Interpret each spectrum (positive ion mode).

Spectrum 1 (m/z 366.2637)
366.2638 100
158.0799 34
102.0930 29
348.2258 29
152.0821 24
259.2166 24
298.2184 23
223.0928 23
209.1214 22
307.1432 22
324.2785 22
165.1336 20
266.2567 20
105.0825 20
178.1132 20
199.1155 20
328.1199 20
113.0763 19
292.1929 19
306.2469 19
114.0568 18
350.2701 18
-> Best ion formula, uncertain: C21H36NO4+. This scan alone may not settle the call. Eluted at 5.5 min.

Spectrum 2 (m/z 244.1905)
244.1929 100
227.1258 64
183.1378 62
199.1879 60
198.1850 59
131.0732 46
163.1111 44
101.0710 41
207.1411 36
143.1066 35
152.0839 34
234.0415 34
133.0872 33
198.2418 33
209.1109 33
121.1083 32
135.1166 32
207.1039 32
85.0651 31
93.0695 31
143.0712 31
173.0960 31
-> Best ion formula, uncertain: C13H26NO3+. Much of the strong signal is not assigned to this ion. Eluted at 3.2 min.

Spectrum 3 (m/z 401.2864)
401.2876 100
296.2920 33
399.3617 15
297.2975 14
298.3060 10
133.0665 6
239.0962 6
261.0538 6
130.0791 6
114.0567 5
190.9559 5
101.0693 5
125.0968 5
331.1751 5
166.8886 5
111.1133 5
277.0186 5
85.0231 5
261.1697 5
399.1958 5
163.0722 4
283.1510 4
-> Small ions: 114.0567 C5H8NO2+, 101.0693 C4H9N2O+. Eluted at 5.9 min.

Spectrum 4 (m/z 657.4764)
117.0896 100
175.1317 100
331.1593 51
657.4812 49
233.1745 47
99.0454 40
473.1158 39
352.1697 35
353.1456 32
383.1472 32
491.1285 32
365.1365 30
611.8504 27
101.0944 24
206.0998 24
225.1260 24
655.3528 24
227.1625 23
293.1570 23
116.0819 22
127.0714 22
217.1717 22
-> The ion is C33H69O12+. This scan alone may not settle the call. Eluted at 5.3 min.

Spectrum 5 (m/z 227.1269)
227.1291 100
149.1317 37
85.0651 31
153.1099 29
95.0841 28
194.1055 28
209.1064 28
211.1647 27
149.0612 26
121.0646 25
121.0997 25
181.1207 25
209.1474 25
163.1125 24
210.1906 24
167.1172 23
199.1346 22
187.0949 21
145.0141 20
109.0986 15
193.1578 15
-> Best ion formula, uncertain: C12H19O4+. May be an in-source fragment. Eluted at 4.9 min.
Peaks:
- 227.1291 = C12H19O4+ precursor
- 199.1346 = C11H19O3+
- 187.0949 = C9H15O4+
- 181.1207 = C11H17O2+
- 163.1125 = C11H15O+
- 149.1317 = C11H17+
- 149.0612 = C9H9O2+
- 121.0997 = C9H13+
- 121.0646 = C8H9O+
- 95.0841 = C7H11+
- 85.0651 = C5H9O+

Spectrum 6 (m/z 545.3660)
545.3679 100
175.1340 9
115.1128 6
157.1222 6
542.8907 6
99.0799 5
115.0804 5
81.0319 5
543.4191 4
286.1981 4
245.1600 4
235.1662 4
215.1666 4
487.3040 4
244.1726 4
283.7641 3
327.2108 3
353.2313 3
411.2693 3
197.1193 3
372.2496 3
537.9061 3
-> Best ion formula, uncertain: C27H54NaO9+. Another ion of the same compound would help confirm this. Eluted at 7.9 min.
Peaks:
- 545.3679 = C27H54NaO9+ precursor
- 411.2693 = C21H40NaO6+
- 353.2313 = C18H34NaO5+
- 327.2108 = C16H32NaO5+
- 235.1662 = C13H24NaO2+
- 215.1666 = C12H23O3+
- 197.1193 = C11H17O3+
- 175.1340 = C9H19O3+
- 157.1222 = C9H17O2+
- 115.1128 = C7H15O+
- 99.0799 = C6H11O+

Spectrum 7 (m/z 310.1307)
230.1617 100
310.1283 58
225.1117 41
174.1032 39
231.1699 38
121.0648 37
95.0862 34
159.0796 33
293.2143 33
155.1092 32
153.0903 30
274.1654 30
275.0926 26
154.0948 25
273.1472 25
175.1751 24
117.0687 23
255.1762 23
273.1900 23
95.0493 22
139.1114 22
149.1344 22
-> Losses from the precursor: H2O + NH3 to 275.0926. Small ions: 149.1344 C11H17+, 95.0862 C7H11+. Eluted at 3.7 min.

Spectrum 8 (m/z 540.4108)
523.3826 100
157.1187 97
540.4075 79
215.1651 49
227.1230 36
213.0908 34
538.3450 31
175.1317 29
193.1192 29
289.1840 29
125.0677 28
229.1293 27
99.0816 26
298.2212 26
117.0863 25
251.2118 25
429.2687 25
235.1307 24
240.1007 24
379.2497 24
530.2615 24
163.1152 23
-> The ion is C27H58NO9+. This scan alone may not settle the call. Eluted at 5.7 min.

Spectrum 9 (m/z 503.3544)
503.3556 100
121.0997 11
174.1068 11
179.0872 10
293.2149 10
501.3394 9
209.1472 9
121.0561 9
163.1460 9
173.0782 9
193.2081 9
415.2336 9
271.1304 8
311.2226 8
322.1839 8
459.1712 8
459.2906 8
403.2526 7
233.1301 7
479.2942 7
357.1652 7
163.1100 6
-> The ion is C25H52NaO8+. Another ion of the same compound would help confirm this. Eluted at 6.0 min.

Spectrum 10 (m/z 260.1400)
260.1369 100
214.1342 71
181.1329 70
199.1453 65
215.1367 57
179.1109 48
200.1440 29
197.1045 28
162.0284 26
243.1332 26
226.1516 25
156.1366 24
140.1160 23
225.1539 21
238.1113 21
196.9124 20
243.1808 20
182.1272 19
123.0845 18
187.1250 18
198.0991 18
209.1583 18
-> Losses from the precursor: H2S to 226.1516, CH2O2 to 214.1342. Eluted at 2.8 min.

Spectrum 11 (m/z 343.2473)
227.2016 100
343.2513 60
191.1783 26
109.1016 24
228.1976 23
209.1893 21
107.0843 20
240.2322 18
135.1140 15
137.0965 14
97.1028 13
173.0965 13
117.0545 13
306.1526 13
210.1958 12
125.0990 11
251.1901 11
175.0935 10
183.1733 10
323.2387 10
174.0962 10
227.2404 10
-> Small ions: 117.0545 C5H9O3+, 97.1028 C7H13+. Eluted at 5.1 min.

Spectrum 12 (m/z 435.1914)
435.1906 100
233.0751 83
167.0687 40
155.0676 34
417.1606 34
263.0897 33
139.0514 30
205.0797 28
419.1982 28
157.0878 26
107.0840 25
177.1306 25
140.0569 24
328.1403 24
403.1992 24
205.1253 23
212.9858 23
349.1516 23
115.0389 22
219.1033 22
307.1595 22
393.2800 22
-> Ranked ion formulas (unconfirmed): C17H31N4O7S+ (score 0.34, explains 91%). Eluted at 3.3 min.

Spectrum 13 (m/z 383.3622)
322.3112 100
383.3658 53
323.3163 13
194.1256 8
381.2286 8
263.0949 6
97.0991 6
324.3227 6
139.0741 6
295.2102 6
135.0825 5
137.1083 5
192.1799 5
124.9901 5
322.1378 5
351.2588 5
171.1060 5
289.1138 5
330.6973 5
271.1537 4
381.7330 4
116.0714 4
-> Ion C23H47N2O2+, likely [M+H]+ of C23H46N2O2; structure open. Eluted at 6.0 min.
Peaks:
- 383.3658 = C23H47N2O2+ precursor
- 324.3227 = C21H42NO+
- 322.3112 = C21H40NO+
- 139.0741 = C8H11O2+
- 137.1083 = C8H13N2+
- 116.0714 = C5H10NO2+
Possible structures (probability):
- CCCCCCCCC=CCCCCCCCC(=O)NCCC[N+](C)(C)[O-] as [M+H]+ 0.20
- CCCCCCCCC=CCCCCCCCC(=O)NCCC[N+](C)(C)O as [M]+ 0.07
- not listed 0.73

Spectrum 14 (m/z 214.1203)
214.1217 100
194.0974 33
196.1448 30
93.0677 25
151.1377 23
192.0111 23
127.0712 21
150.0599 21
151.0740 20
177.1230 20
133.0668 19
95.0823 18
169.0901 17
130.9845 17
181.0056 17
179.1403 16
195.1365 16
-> The ion is C12H17NNaO+. Another ion of the same compound would help confirm this. Much of the strong signal is not assigned to this ion. Eluted at 4.2 min.

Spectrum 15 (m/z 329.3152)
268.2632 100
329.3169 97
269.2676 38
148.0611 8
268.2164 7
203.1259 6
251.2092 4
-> Ion C19H41N2O2+, likely [M+H]+ of C19H40N2O2; structure open. Eluted at 5.2 min.
Peaks:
- 329.3169 = C19H41N2O2+ precursor
- 268.2632 = C17H34NO+

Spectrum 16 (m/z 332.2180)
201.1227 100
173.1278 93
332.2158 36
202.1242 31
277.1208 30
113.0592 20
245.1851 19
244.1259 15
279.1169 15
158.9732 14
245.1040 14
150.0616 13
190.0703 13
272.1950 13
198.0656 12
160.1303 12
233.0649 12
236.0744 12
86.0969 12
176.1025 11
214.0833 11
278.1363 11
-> Best ion formula, uncertain: C15H30N3O5+. Eluted at 2.7 min.
Peaks:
- 332.2158 = C15H30N3O5+ precursor
- 272.1950 = C13H26N3O3+
- 245.1851 = C12H25N2O3+
- 201.1227 = C9H17N2O3+
- 190.0703 = C7H12NO5+
- 176.1025 = C6H14N3O3+
- 173.1278 = C8H17N2O2+
- 113.0592 = C6H9O2+
- 86.0969 = C5H12N+
Possible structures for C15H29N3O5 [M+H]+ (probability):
- Ser-Leu-Leu, CC(C)CC(NC(=O)C(CC(C)C)NC(=O)C(N)CO)C(=O)O 0.20
- Ser-Ile-Ile, CCC(C)C(NC(=O)C(NC(=O)C(N)CO)C(C)CC)C(=O)O 0.07
- Ser-Ile-Leu, CCC(C)C(NC(=O)C(N)CO)C(=O)NC(CC(C)C)C(=O)O 0.06
- Ser-Leu-Ile, CCC(C)C(NC(=O)C(CC(C)C)NC(=O)C(N)CO)C(=O)O 0.06
- not listed 0.61

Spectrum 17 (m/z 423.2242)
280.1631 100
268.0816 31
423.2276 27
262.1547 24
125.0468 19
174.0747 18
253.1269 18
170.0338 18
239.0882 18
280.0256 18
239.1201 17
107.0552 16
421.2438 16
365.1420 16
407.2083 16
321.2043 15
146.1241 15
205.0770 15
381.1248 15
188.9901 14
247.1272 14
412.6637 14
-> Ranked ion formulas (unconfirmed): C20H31N4O6+ (score 0.12, explains 77%). Eluted at 2.5 min.

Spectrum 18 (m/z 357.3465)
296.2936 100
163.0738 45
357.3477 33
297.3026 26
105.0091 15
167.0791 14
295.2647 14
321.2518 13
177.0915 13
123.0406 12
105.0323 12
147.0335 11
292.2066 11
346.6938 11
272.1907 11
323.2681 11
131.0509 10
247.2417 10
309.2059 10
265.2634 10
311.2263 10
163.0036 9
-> The ion is C21H45N2O2+. This scan alone may not settle the call. Eluted at 5.9 min.

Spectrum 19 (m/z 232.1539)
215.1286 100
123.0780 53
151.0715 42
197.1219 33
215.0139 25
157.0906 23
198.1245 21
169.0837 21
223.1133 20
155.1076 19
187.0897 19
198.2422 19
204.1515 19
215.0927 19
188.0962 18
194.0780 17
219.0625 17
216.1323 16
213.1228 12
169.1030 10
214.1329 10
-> Best ion formula, uncertain: C11H22NO4+. This scan alone may not settle the call. Much of the strong signal is not assigned to this ion. Eluted at 3.8 min.

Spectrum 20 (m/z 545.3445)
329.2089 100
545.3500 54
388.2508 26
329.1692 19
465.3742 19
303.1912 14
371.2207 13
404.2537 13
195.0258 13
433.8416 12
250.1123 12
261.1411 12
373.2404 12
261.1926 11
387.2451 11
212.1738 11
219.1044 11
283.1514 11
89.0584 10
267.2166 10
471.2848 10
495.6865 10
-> Small ions: 89.0584 C4H9O2+. Eluted at 6.8 min.

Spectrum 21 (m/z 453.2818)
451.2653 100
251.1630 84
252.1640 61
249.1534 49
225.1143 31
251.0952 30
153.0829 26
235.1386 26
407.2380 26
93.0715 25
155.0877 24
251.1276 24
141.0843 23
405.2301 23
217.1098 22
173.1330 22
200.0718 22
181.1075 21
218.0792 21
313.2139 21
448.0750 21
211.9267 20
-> Losses from the precursor: C2H6O to 407.2380. Small ions: 93.0715 C7H9+. Eluted at 3.9 min.

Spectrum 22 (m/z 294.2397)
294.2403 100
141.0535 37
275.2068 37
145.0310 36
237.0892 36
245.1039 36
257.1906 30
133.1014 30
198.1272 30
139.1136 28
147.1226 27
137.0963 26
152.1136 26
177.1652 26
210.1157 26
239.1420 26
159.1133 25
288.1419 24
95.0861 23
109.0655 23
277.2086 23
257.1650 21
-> Best ion formula, uncertain: C16H33NNaO2+. Another ion of the same compound would help confirm this. Much of the strong signal is not assigned to this ion. Eluted at 4.9 min.

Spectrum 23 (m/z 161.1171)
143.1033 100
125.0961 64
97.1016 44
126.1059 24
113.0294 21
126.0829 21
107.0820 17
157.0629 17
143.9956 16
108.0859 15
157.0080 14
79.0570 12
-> The ion is C8H17O3+. This scan alone may not settle the call. Eluted at 2.7 min.

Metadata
Sample origin: Homo sapiens
Acquired on: maXis
Time: Week 8
Material: skin swab, upper back
Method: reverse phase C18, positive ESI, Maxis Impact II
Clinical group: healthy
Project: Lululemon clothes study
